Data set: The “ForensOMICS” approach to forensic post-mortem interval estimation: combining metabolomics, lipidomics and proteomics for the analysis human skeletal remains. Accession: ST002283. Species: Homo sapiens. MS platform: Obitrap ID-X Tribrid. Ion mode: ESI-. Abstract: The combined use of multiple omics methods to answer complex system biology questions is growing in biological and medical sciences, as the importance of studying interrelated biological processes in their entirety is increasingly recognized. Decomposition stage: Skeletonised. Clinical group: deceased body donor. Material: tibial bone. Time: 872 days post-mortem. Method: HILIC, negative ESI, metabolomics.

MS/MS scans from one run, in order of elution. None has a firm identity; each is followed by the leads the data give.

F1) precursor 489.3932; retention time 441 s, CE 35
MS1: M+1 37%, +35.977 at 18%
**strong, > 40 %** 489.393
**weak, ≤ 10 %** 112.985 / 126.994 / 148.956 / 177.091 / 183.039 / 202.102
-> Tentative composition C31H53O4-. This scan alone may not settle the call.

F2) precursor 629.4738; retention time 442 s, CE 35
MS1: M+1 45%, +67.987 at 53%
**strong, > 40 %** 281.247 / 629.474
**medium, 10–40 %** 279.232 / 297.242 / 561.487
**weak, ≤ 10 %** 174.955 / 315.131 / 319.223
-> Tentative composition C37H66NaO6-. This ion alone may not settle the call.

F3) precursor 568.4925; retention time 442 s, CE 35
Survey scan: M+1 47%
**strong, > 40 %** 522.487 [C33H64NO3- (loss of CH2O2)]
**medium, 10–40 %** 92.012 / 133.839 / 535.767
-> Tentative composition C34H66NO5-. Likely class: Sphingolipids.

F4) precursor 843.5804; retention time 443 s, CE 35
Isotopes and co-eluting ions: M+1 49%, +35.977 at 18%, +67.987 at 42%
**strong, > 40 %** 112.985 [C2H2NaO4-] / 715.574
**medium, 10–40 %** 121.954 / 144.116 / 190.936 [C2HNaO7P-] / 195.124 / 309.753 / 371.868 / 502.460 / 782.889
-> Tentative composition C43H85N2NaO10P-. This ion alone may not settle the call.

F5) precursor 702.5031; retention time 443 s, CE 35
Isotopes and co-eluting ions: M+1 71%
**strong, > 40 %** 267.233 [C17H31O2-] / 702.509 [precursor]
**medium, 10–40 %** 91.905 / 159.025 / 217.886 / 237.117 / 255.233 [C16H31O2-] / 280.277 / 311.933 / 314.677
-> Tentatively the lipid PE 33:1 (C38H74NO8P, [M-H]-).

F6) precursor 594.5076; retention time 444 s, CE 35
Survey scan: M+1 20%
**strong, > 40 %** 548.503 [C35H66NO3- (loss of CH2O2)]
**medium, 10–40 %** 306.278 [C20H36NO-]
**weak, ≤ 10 %** 147.190 / 217.801 / 264.077 / 325.862 / 406.314 / 439.973
-> Tentative composition C36H68NO5-.

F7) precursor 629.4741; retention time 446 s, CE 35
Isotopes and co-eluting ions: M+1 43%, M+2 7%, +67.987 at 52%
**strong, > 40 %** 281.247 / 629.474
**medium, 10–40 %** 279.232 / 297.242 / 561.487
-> Tentative composition C37H66NaO6-. This ion alone may not settle the call.

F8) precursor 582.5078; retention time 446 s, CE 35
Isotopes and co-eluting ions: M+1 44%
**strong, > 40 %** 255.232 [C16H31O2-] / 256.235 / 536.503 [C34H66NO3- (loss of CH2O2)]
**medium, 10–40 %** 279.232 [C18H31O2-] / 280.263 [C18H34NO-]
**weak, ≤ 10 %** 174.955 / 278.247 [C18H32NO-] / 280.235 / 316.851 / 488.484 [C33H62NO- (loss of C2H6O4)]
-> The ion is C35H68NO5-. Likely class: Sphingolipids. This scan alone may not settle the call.

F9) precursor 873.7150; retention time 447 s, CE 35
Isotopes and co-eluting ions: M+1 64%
**strong, > 40 %** 311.221 [C18H31O4-] / 873.714 [precursor]
**medium, 10–40 %** 279.231 [C18H31O2-] / 281.247 [C18H33O2-] / 293.211 [C18H29O3-] / 561.488 [C36H65O4-] / 591.460 [C36H63O6-] / 593.476 [C36H65O6-]
**weak, ≤ 10 %** 171.102 [C9H15O3-] / 297.243 [C18H33O3-]
-> Tentative composition C54H97O8-.

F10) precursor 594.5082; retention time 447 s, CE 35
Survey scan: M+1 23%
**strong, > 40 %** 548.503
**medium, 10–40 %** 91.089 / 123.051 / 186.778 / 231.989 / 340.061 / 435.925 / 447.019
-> Tentative composition C36H68NO5-. Much of the strong signal is not assigned to this ion.

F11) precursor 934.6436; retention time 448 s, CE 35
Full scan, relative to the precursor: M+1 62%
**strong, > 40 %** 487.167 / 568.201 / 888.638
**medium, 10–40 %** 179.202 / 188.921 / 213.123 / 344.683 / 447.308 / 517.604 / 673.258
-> Tentative composition C53H93NO10P-. This scan alone may not settle the call. Much of the strong signal is not assigned to this ion.

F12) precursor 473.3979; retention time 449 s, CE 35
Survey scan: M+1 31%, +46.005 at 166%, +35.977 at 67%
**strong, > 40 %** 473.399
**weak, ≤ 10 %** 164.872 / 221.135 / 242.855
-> Tentative composition C31H53O3-. This ion alone may not settle the call.

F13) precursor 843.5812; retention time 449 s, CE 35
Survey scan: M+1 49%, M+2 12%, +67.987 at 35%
**strong, > 40 %** 112.985 [C2H2NaO4-] / 715.574
**weak, ≤ 10 %** 318.087 / 549.059 / 574.757 / 692.975 / 775.598 / 776.010 / 777.614 / 779.539
-> Tentative composition C43H85N2NaO10P-. This ion alone may not settle the call.

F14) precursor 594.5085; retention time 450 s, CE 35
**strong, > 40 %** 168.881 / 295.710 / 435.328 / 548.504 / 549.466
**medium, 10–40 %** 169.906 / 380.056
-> Tentative composition C36H68NO5-. Much of the strong signal is not assigned to this ion.

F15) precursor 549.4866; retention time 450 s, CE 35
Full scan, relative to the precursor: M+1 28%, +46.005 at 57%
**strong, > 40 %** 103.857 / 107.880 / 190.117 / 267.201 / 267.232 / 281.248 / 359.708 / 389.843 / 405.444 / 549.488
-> Tentative composition C35H65O4-. Much of the strong signal is not assigned to this ion.

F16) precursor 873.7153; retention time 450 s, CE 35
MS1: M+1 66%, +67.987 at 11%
**strong, > 40 %** 591.461 [C36H63O6-] / 873.715 [precursor]
**medium, 10–40 %** 112.985 / 279.231 [C18H31O2-] / 281.247 [C18H33O2-] / 293.210 [C18H29O3-] / 311.221 [C18H31O4-] / 593.477 [C36H65O6-]
**weak, ≤ 10 %** 297.241 [C18H33O3-] / 813.648
-> Tentative composition C54H97O8-.

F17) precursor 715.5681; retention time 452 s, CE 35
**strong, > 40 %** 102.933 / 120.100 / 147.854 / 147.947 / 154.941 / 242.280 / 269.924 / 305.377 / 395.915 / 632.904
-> Tentative composition C40H80N2O6P-. This ion alone may not settle the call. Much of the strong signal is not assigned to this ion.

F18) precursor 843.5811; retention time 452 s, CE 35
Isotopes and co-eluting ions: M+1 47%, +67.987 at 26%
**strong, > 40 %** 112.985 [C2H2NaO4-] / 715.575
**medium, 10–40 %** 112.989 / 209.017 / 212.090 [C8H15NNaO4-] / 225.820 / 405.247 / 437.468 [C30H61O-] / 502.413 / 797.562
-> Tentative composition C43H85N2NaO10P-. This ion alone may not settle the call.

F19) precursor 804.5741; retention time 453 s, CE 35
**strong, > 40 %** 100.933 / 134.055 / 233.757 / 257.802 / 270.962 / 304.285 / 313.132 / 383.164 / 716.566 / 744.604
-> The ion is C43H83NO10P-.

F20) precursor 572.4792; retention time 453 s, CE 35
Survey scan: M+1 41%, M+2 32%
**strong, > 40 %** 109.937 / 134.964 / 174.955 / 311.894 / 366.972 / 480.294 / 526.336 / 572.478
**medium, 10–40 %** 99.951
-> Tentative composition C34H67ClNO3-. This ion alone may not settle the call. Much of the strong signal is not assigned to this ion.

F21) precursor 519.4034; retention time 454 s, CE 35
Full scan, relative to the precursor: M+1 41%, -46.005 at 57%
**strong, > 40 %** 473.398 [C31H53O3- (loss of CH2O2)]
**weak, ≤ 10 %** 101.870 / 178.874 / 347.949
-> Tentative composition C32H55O5-.

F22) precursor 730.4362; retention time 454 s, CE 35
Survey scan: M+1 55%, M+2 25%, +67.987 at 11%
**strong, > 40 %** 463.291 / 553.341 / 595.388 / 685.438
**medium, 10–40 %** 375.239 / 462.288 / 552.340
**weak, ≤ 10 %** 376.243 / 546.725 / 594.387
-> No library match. Tentative formulas, best first: C37H64NO13-, score 0.22.

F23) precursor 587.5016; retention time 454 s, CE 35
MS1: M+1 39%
**strong, > 40 %** 281.247 [C18H33O2-] / 587.502 [precursor]
**medium, 10–40 %** 279.232 [C18H31O2-] / 305.247 [C20H33O2-] / 307.263 [C20H35O2-] / 323.258 [C20H35O3-]
**weak, ≤ 10 %** 80.998 [C4HO2-] / 374.908 / 493.039 / 494.093
-> [M-H]- of C38H68O4; a weak lead is CCC=CCC=CCC=CCCCCCCCCCC(=O)OC(CCCCC)CCCCCCCCCCCC(=O)O or something close to it. Likely class: Fatty Acyls.
Chance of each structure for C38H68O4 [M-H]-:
  10-[(Z)-octadec-9-enoyl]oxyicosa-11,14-dienoic acid, CCCCCC=CCC=CC(CCCCCCCCC(=O)O)OC(=O)CCCCCCCC=CCCCCCCCC 0.30
  CCC=CCC=CCC=CCCCCCCCCCC(=O)OC(CCCCCCCCCCCC)CCCCC(=O)O 0.05
  CCC=CCC=CCC=CCCCCCCCCCC(=O)OC(CCCCC)CCCCCCCCCCCC(=O)O 0.03
  other 0.62

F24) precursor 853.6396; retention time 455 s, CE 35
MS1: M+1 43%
**strong, > 40 %** 793.620 [C46H86N2O6P- (loss of C2H4O2)]
**medium, 10–40 %** 168.042 [C4H11NO4P-] / 352.064
**weak, ≤ 10 %** 137.098 [C9H13O-] / 152.853 / 213.972 / 237.968 / 390.299 [C24H40NO3-] / 496.582 / 834.458
-> Tentatively the lipid PE-Cer 44:4;O2 (C46H87N2O6P, [M+CH3COO]-). This scan alone may not settle the call.

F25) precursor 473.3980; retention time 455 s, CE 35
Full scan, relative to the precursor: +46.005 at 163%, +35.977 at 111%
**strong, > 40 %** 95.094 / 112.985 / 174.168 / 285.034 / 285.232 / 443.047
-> Tentative composition C31H53O3-. This ion alone may not settle the call. Much of the strong signal is not assigned to this ion.

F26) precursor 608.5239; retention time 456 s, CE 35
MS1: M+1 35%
**strong, > 40 %** 281.247 [C18H33O2-] / 282.251 / 562.485 [C35H64NO4- (loss of C2H6O)] / 562.520 [C36H68NO3- (loss of CH2O2)]
**medium, 10–40 %** 279.231 [C18H31O2-] / 280.234 / 297.241 [C18H33O3-] / 304.264 [C20H34NO-] / 424.688 / 596.002
-> Tentative composition C37H70NO5-. Likely class: Sphingolipids.

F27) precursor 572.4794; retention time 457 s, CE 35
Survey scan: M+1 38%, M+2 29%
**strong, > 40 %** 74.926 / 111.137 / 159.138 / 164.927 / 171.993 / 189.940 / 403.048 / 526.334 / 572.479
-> Tentative composition C34H67ClNO3-. This ion alone may not settle the call.

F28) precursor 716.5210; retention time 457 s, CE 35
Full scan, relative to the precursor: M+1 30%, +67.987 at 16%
**strong, > 40 %** 255.233 [C16H31O2-] / 281.249 [C18H33O2-] / 716.527 [precursor]
**medium, 10–40 %** 706.175
**weak, ≤ 10 %** 91.129 / 137.157 / 261.282 / 311.366 [C22H47-] / 619.709 / 621.943
-> Likely the lipid PE 34:1 (C39H76NO8P, [M-H]-).

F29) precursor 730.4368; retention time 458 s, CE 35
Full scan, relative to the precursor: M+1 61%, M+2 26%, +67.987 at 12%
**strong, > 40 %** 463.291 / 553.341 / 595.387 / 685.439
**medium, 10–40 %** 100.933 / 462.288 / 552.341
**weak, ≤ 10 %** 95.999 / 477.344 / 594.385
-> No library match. Tentative formulas, best first: C37H64NO13-, score 0.21.

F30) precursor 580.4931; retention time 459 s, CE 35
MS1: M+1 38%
**strong, > 40 %** 504.478 [C33H62NO2- (loss of C2H4O3)]
**medium, 10–40 %** 102.990 / 200.913 / 240.925 / 308.248 / 373.874
-> Tentative composition C35H66NO5-.

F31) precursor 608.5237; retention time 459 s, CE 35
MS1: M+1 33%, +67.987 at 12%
**strong, > 40 %** 281.247 [C18H33O2-] / 282.251 / 562.487 [C35H64NO4- (loss of C2H6O)] / 562.521 [C36H68NO3- (loss of CH2O2)]
**medium, 10–40 %** 261.746 / 265.044 / 279.232 [C18H31O2-] / 446.063
-> Tentative composition C37H70NO5-. Likely class: Sphingolipids.

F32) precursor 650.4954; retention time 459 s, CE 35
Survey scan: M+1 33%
**strong, > 40 %** 112.985 [C2F3O2-]
**medium, 10–40 %** 174.955
**weak, ≤ 10 %** 78.888 / 91.012 / 144.178 / 145.939 / 265.249 / 298.776 / 405.857 / 586.037
-> Tentatively the lipid Cer 34:1;O2 (C34H67NO3, [M+CF3COO]-). This ion alone may not settle the call.

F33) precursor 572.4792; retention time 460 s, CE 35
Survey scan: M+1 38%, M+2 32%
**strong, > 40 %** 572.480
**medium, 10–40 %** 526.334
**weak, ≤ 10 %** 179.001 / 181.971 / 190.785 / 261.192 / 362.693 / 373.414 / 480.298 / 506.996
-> Tentative composition C34H67ClNO3-. This ion alone may not settle the call.

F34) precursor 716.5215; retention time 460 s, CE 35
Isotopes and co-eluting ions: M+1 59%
**strong, > 40 %** 281.249 [C18H33O2-] / 716.528 [precursor]
**medium, 10–40 %** 255.233 [C16H31O2-] / 258.320 / 427.862 / 529.303 / 668.018
-> C39H75NO8P-; most likely C39H76NO8P as [M-H]-. No structure assigned. Likely class: Glycerophospholipids.
